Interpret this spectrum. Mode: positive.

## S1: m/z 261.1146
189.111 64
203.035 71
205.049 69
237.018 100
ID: Best ion formula, uncertain: C15H17O4+. A better scan would help confirm this. It comes off at 98 s.

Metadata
MS platform: maXis
Method: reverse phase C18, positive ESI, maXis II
Run type: blank
Data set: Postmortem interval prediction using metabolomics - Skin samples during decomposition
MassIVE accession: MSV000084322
